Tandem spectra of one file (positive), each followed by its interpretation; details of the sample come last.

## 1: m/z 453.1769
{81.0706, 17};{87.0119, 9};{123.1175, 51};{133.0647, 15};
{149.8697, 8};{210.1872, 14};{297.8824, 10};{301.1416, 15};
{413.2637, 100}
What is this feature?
Low-mass fragments fit 123.1175 C9H15+, 81.0706 C6H9+. Elutes at 4.7 min.

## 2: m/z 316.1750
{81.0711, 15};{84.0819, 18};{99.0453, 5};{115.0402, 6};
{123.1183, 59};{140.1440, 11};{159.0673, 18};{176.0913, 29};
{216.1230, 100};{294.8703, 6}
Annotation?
Neutral losses: C6H8O6 to 140.1440. Low-mass fragments fit 140.1440 C9H18N+. Elutes at 1.5 min.

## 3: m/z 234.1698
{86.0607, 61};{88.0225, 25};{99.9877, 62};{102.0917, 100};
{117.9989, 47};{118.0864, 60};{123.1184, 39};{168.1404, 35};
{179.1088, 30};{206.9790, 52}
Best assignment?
Composition C11H24NO4+; not identified further. Much of the strong signal is not assigned to this ion. Elutes at 1.9 min.

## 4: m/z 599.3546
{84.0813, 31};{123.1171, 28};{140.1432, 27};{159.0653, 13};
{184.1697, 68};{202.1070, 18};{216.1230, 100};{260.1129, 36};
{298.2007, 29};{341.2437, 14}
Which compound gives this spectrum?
Low-mass fragments fit 140.1432 C9H18N+, 123.1171 C9H15+, 84.0813 C5H10N+. Often a marker: 84.0813 (lysine or pipecolate immonium); isomers are possible. Elutes at 2.1 min.

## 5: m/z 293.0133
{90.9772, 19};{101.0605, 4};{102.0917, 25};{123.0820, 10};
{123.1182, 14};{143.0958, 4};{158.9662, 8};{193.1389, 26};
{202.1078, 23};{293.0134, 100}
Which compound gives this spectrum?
Composition C9H10N4NaO2S2+; not identified further. Another ion of the same compound would help confirm this. Much of the strong signal is not assigned to this ion. Elutes at 2.2 min.

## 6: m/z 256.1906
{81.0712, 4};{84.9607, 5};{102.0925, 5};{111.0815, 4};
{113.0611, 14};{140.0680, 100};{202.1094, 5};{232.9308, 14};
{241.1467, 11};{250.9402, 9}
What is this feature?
Assigned ions: 111.0815 C7H11O+, 102.0925 C5H12NO+. Tentative composition C14H26NO3+. Much of the strong signal is not assigned to this ion. Elutes at 3.3 min.

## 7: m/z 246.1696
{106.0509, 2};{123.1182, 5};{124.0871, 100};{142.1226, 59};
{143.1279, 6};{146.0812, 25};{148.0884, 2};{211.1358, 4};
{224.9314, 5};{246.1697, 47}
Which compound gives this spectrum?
Composition C12H24NO4+; not identified further. This scan alone may not settle the call. Elutes at 2.4 min.

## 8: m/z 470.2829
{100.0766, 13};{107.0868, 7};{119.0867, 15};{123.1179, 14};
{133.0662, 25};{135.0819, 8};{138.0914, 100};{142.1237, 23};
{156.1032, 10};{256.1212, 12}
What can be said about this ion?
Low-mass fragments fit 138.0914 C8H12NO+. Elutes at 4.9 min.

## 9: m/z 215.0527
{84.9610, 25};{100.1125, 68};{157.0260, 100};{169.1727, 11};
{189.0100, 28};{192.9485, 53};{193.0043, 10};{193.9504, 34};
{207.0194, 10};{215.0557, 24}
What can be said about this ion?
Unknown. Elutes at 0.7 min.

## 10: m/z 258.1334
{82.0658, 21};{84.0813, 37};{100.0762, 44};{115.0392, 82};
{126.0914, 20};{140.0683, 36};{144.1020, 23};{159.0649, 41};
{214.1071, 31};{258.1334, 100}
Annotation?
Neutral losses: C5H8O4 to 126.0914. Tentative composition C12H20NO5+. Another ion of the same compound would help confirm this. (p = 0.76). Elutes at 1.7 min.

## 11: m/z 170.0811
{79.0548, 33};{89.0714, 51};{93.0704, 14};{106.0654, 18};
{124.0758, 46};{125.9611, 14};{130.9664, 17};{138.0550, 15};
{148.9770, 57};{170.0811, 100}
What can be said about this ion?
Neutral losses: CH4O to 138.0550, CH2O2 to 124.0758, CH2O2 + H2O to 106.0654. C8H12NO3+; most likely C8H11NO3 as [M+H]+. No structure assigned. (p = 0.80). Elutes at 2.3 min.

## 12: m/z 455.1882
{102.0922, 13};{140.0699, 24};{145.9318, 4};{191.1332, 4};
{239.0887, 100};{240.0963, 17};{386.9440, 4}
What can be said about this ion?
[2M+Na]+ of C10H16O5, probably Lactone G (AA-DEG), O=C1CCCCC(=O)OCCOCCO1. Another ion of the same compound would help confirm this. (p = 0.80). Elutes at 2.4 min.

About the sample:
Listed for the study as a whole: Homo sapiens, environmental samples
MS platform: Orbitrap (Q-Exactive)
Study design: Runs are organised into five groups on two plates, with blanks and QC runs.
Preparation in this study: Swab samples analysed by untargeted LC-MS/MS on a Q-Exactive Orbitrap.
Material: swab
